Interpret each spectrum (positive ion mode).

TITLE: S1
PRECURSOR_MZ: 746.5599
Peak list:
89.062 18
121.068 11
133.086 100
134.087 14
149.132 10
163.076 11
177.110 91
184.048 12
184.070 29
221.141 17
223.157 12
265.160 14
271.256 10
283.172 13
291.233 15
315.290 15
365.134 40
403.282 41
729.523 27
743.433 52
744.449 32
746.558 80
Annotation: Ion formula probably C37H80NO13+. A better scan would help confirm this. It comes off at 436 s.

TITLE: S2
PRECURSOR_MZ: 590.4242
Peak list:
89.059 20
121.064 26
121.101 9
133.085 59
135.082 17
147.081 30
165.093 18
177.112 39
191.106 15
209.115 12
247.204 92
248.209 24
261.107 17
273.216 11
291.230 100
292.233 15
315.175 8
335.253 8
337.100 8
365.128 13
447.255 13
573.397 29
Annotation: Tentatively CCCCCCCCCc1ccc(OCCOCCOCCOCCOCCOCCOCCOCCO)cc1 or a related isomer (C31H56O9, [M+NH4]+). Likely class: Benzene and substituted derivatives. It comes off at 442 s.
Ranked candidates for C31H56O9 [M+NH4]+: 19% CCCCCCC(C)(C)c1ccc(OCCOCCOCCOCCOCCOCCOCCOCCO)cc1; 19% CCCCCCCCCc1ccc(OCCOCCOCCOCCOCCOCCOCCOCCO)cc1; 62% other
Peak formulas, by exact mass: 573.397 C31H57O9+ loss of NH3; 315.175 C23H23O+; 291.230 C19H31O2+; 247.204 C17H27O+; 191.106 C12H15O2+; 147.081 C10H11O+; 121.101 C9H13+; 121.064 C8H9O+

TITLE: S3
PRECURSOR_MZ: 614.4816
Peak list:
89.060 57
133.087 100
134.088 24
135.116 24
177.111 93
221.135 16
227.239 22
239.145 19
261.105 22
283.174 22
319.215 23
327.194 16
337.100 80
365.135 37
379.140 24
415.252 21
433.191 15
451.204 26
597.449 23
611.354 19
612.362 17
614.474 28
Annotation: Ion formula probably C31H68NO10+. It comes off at 442 s.

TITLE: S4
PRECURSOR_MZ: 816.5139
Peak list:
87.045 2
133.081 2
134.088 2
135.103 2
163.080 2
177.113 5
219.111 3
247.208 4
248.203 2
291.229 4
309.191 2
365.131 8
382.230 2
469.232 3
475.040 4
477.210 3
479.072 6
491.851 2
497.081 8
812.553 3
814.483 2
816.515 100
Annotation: Ion formula probably C46H75NO9P+. A better scan would help confirm this. It comes off at 433 s.

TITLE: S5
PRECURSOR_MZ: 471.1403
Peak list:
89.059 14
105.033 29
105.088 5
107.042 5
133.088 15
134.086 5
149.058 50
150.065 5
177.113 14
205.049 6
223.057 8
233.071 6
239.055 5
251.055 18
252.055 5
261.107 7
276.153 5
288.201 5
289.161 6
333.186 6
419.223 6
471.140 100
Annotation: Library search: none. No formula scored well. Low-mass fragments fit 89.059 C4H9O2+. Often a marker: 89.059 (polyethylene glycol unit); isomers are possible. It comes off at 442 s.

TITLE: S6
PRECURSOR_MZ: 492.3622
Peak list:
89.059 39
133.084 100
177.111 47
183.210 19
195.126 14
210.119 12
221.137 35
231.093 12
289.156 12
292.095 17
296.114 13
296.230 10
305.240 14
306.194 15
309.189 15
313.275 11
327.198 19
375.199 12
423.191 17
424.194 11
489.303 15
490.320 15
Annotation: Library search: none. No formula scored well. Low-mass fragments fit 89.059 C4H9O2+. Often a marker: 89.059 (polyethylene glycol unit); isomers are possible. It comes off at 439 s.

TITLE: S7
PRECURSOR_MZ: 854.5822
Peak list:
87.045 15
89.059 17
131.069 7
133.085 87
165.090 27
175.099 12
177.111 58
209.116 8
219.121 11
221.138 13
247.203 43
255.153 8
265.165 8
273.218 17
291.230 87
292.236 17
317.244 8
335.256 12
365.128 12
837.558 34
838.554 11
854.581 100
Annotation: Tentatively CCCCCCCCCc1ccc(OCCOCCOCCOCCOCCOCCOCCOCCOCCOCCOCCOCCOCCOCCO)cc1 or a related isomer (C43H80O15, [M+NH4]+). It comes off at 432 s.
Ranked candidates for C43H80O15 [M+NH4]+: 41% CCCCCCCCCc1ccc(OCCOCCOCCOCCOCCOCCOCCOCCOCCOCCOCCOCCOCCOCCO)cc1; 19% CCCCCCC(C)(C)c1ccc(OCCOCCOCCOCCOCCOCCOCCOCCOCCOCCOCCOCCOCCOCCO)cc1; 40% other
Peak formulas, by exact mass: 854.581 C43H84NO15+ (precursor); 838.554 C42H80NO15+ loss of CH4; 837.558 C43H81O15+ loss of NH3; 365.128 C11H25O13+; 335.256 C21H35O3+; 291.230 C19H31O2+; 221.138 C10H21O5+; 219.121 C10H19O5+; 209.116 C12H17O3+; 177.111 C8H17O4+; 175.099 C11H13NO+•; 165.090 C10H13O2+; 133.085 C6H13O3+; 131.069 C6H11O3+; 89.059 C4H9O2+; 87.045 C4H7O2+

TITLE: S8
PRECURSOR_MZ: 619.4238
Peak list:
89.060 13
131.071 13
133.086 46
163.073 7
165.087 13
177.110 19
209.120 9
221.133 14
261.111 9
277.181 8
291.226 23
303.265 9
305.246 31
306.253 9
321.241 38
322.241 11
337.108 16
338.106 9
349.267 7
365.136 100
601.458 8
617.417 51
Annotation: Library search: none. No formula scored well. Low-mass fragments fit 133.086 C6H13O3+, 89.060 C4H9O2+. Often a marker: 133.086 (polyethylene glycol unit); isomers are possible. It comes off at 438 s.

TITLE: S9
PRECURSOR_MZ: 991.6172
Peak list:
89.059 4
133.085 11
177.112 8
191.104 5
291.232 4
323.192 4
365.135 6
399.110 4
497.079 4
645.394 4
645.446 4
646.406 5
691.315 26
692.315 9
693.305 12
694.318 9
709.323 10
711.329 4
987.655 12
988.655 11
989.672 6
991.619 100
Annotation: Ion formula probably C49H92NaO18+. Another ion of the same compound would help confirm this. It comes off at 431 s.

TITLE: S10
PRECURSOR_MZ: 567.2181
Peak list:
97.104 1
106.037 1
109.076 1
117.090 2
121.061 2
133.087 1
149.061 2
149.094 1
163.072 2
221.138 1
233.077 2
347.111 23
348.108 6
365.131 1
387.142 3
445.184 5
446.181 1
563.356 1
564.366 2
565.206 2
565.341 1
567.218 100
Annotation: Ion formula probably C29H36NaO10+. A better scan would help confirm this. It comes off at 437 s.
Peak formulas, by exact mass: 567.218 C29H36NaO10+ (precursor); 233.077 C11H14NaO4+; 221.138 C10H21O5+; 163.072 C8H12NaO2+; 149.094 C8H14NaO+; 121.061 C6H10NaO+; 117.090 C6H13O2+

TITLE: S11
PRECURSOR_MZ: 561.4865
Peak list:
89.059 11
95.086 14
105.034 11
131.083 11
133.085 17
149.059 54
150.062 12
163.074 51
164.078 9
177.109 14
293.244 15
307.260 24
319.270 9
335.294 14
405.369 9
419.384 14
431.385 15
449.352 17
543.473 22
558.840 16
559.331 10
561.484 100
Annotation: Ion formula probably C36H65O4+. It comes off at 435 s.
Peak formulas, by exact mass: 561.484 C36H65O4+ (precursor); 543.473 C36H63O3+ loss of H2O; 431.385 C29H51O2+; 335.294 C22H39O2+; 163.074 C10H11O2+; 149.059 C9H9O2+; 105.034 C7H5O+; 95.086 C7H11+

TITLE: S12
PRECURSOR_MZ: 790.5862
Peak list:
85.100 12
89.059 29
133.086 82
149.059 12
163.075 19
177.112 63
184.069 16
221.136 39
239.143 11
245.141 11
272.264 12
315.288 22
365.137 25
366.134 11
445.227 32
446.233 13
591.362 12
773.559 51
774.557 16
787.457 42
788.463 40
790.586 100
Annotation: Ion formula probably C39H84NO14+. It comes off at 436 s.
Peak formulas, by exact mass: 790.586 C39H84NO14+ (precursor); 774.557 C38H80NO14+ loss of CH4; 773.559 C39H81O14+ loss of NH3; 315.288 C19H39O3+; 245.141 C15H19NO2+•; 239.143 C17H19O+; 177.112 C8H17O4+; 163.075 C10H11O2+; 149.059 C9H9O2+; 133.086 C6H13O3+; 89.059 C4H9O2+; 85.100 C6H13+

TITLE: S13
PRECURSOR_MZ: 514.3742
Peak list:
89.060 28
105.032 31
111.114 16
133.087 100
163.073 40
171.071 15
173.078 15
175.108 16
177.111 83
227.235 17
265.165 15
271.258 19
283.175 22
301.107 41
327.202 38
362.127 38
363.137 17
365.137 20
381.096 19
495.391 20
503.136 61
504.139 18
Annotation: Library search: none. No formula scored well. Low-mass fragments fit 89.060 C4H9O2+. Often a marker: 89.060 (polyethylene glycol unit); isomers are possible. It comes off at 436 s.

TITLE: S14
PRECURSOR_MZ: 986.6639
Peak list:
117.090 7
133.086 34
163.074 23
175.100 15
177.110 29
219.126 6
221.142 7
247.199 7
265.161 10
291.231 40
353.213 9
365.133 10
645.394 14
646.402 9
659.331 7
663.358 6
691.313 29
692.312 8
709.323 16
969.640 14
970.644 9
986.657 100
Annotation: Ion formula probably C49H96NO18+. It comes off at 429 s.
Peak formulas, by exact mass: 986.657 C49H96NO18+ (precursor); 646.402 C29H60NO14+; 365.133 C29H17+; 353.213 C26H27N+•; 291.231 C19H31O2+; 175.100 C11H13NO+•; 163.074 C10H11O2+; 133.086 C6H13O3+; 117.090 C6H13O2+

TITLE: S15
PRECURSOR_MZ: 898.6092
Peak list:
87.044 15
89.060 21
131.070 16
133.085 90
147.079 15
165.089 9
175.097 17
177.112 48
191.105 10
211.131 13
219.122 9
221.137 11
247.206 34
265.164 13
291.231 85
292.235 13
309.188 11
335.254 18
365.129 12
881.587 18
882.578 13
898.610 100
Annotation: [M+NH4]+ of C45H84O16; best candidate, uncertain: CCCCCCCCCc1ccc(OCCOCCOCCOCCOCCOCCOCCOCCOCCOCCOCCOCCOCCOCCOCCO)cc1. A better scan would help confirm this. It comes off at 430 s.
Ranked candidates for C45H84O16 [M+NH4]+: 62% CCCCCCCCCc1ccc(OCCOCCOCCOCCOCCOCCOCCOCCOCCOCCOCCOCCOCCOCCOCCO)cc1; 38% other
Peak formulas, by exact mass: 898.610 C45H88NO16+ (precursor); 882.578 C44H84NO16+ loss of CH4; 365.129 C11H25O13+; 291.231 C19H31O2+; 265.164 C12H25O6+; 247.206 C17H27O+; 221.137 C10H21O5+; 219.122 C10H19O5+; 211.131 C12H19O3+; 177.112 C8H17O4+; 147.079 C10H11O+; 133.085 C6H13O3+; 131.070 C6H11O3+; 89.060 C4H9O2+; 87.044 C4H7O2+

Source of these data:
Species: Homo sapiens
Instrument: maXis
Study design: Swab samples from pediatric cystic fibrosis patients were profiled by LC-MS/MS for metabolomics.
Sample: clinical group: pediatric cystic fibrosis; method: maXis LC-MS/MS
Project: Pediatric CF samples
